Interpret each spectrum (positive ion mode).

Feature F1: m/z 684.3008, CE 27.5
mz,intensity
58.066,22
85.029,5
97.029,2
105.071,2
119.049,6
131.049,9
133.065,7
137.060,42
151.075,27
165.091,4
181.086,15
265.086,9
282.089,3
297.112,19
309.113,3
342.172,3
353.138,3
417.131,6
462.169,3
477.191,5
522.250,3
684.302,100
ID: Fragments with one fitting formula: 105.071 C8H9+, 97.029 C5H5O2+, 85.029 C4H5O2+. No confident formula. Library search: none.

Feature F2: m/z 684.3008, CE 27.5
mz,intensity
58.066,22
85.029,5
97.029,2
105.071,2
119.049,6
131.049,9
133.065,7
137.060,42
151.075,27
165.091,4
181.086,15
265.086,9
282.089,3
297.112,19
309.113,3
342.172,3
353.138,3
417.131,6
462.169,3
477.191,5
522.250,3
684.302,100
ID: Fragments with one fitting formula: 105.071 C8H9+, 97.029 C5H5O2+, 85.029 C4H5O2+. No confident formula. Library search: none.

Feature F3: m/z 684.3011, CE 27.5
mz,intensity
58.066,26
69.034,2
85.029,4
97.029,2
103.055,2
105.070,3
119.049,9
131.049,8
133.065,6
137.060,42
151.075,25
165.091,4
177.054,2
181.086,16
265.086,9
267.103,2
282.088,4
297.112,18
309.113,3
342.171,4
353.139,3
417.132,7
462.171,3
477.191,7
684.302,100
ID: Fragments with one fitting formula: 165.091 C10H13O2+, 105.070 C8H9+. No confident formula. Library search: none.

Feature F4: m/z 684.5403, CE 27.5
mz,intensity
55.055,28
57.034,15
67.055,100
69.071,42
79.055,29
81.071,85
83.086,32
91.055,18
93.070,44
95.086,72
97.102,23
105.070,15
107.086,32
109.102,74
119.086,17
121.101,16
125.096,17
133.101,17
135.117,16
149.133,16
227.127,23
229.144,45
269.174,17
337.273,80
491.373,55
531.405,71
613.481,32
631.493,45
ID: Fragments with one fitting formula: 149.133 C11H17+, 135.117 C10H15+, 133.101 C10H13+, 125.096 C8H13O+, 121.101 C9H13+, 119.086 C9H11+, 109.102 C8H13+, 107.086 C8H11+, 105.070 C8H9+, 97.102 C7H13+, 95.086 C7H11+, 93.070 C7H9+, 91.055 C7H7+, 83.086 C6H11+, 79.055 C6H7+. Commonly read as 91.055 (benzyl or tropylium), though other structures fit. No confident formula. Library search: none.

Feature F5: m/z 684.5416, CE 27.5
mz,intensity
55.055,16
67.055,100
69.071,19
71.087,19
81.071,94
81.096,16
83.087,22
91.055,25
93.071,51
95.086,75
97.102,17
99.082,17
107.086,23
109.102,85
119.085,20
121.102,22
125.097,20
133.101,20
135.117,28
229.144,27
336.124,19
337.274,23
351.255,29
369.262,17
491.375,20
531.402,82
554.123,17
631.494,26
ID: Fragments with one fitting formula: 135.117 C10H15+, 133.101 C10H13+, 121.102 C9H13+, 119.085 C9H11+, 109.102 C8H13+, 107.086 C8H11+, 97.102 C7H13+, 95.086 C7H11+, 81.071 C6H9+. No confident formula. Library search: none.

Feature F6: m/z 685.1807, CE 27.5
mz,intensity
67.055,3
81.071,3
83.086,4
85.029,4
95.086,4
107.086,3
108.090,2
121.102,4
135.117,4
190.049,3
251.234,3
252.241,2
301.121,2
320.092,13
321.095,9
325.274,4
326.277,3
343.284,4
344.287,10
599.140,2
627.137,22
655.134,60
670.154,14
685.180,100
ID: Fragments with one fitting formula: 135.117 C10H15+, 121.102 C9H13+, 107.086 C8H11+, 95.086 C7H11+, 83.086 C6H11+, 81.071 C6H9+, 67.055 C5H7+. No confident formula. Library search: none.

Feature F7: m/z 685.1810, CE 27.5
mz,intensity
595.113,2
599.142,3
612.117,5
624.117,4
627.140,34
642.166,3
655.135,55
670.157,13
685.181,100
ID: Ranked ion formulas (unconfirmed): C39H29N2O10+, score 0.12. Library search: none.

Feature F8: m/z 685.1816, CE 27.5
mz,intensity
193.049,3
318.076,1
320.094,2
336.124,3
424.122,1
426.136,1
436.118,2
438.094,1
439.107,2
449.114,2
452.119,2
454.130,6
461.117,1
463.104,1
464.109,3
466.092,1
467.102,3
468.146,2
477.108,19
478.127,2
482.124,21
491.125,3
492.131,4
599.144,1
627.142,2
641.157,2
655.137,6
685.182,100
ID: Ranked ion formulas (unconfirmed): C39H29N2O10+, score 0.20. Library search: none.

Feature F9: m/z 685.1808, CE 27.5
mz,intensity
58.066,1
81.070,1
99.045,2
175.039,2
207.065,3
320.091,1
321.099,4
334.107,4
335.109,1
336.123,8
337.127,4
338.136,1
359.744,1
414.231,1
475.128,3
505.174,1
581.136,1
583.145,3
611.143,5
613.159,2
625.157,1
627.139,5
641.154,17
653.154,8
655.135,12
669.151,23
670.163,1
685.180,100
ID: Mass differences fit CH4O to 653.154. Fragments with one fitting formula: 99.045 C5H7O2+. Ranked ion formulas (unconfirmed): C39H29N2O10+, score 0.08. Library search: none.

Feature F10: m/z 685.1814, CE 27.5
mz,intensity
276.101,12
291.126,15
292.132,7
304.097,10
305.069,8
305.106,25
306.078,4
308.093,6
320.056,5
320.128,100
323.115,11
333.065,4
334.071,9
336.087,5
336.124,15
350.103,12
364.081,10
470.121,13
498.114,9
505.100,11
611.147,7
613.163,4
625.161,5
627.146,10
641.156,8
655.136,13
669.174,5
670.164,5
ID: Ranked ion formulas (unconfirmed): C39H29N2O10+, score 0.12. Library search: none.

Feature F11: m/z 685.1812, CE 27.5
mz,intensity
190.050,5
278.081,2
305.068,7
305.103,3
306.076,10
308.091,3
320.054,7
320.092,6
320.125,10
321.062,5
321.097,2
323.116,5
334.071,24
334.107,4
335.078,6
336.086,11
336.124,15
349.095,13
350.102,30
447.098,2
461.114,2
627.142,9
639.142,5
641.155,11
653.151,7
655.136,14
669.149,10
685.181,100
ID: Mass differences fit C2H6O to 639.142. Ranked ion formulas (unconfirmed): C39H29N2O10+, score 0.16. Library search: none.

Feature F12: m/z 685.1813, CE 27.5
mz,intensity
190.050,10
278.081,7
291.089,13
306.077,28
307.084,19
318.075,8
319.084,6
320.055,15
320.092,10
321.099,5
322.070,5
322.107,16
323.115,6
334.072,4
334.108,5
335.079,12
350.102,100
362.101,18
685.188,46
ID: Ranked ion formulas (unconfirmed): C39H29N2O10+, score 0.19. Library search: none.

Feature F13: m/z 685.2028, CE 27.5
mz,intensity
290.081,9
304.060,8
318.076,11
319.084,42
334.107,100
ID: Ranked ion formulas (unconfirmed): C36H33N2O12+, score 0.23. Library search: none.

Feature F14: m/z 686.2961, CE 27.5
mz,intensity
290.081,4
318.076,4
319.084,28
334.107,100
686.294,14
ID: Ranked ion formulas (unconfirmed): C39H44NO10+, score 0.45. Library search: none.

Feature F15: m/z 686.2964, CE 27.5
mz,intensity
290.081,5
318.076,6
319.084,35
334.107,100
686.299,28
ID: Ranked ion formulas (unconfirmed): C39H44NO10+, score 0.48. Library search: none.

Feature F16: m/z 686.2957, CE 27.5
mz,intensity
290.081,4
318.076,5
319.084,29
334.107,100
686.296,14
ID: Ranked ion formulas (unconfirmed): C39H44NO10+, score 0.46. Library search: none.

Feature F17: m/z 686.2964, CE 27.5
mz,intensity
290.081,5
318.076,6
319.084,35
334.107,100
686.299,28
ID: Ranked ion formulas (unconfirmed): C39H44NO10+, score 0.48. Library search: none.

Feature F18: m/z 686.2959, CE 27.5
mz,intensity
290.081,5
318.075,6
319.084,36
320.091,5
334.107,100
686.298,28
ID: Ranked ion formulas (unconfirmed): C39H44NO10+, score 0.35; C31H48N3O12S+, score 0.13. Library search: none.

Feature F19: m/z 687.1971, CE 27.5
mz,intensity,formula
150.862,2,
161.060,3,C10H9O2+
171.028,2,C7H7O5+
278.081,5,C17H12NO3+
291.089,8,C18H13NO3+•
306.076,27,C18H12NO4+
307.084,14,C18H13NO4+•
319.083,3,C16H15O7+
320.054,12,C18H10NO5+
320.091,28,C19H14NO4+
321.096,5,
322.071,8,C18H12NO5+
322.107,15,C19H16NO4+
324.085,3,C15H16O8+•
334.108,4,C20H16NO4+
335.080,3,C19H13NO5+•
336.123,8,C20H18NO4+
338.103,3,C19H16NO5+
350.063,4,C16H14O9+•
350.102,24,C20H16NO5+
362.104,2,C21H16NO5+
480.111,6,C31H16N2O4+•
534.836,2,
611.153,10,
621.128,3,C37H21N2O8+
639.139,18,C37H23N2O9+
669.186,24,C39H29N2O9+
687.195,100,C39H31N2O10+ precursor
ID: Ion formula probably C39H31N2O10+. (p = 0.60).

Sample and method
Source given for the study: Coptis chinensis
Instrument: Q Exactive
Project: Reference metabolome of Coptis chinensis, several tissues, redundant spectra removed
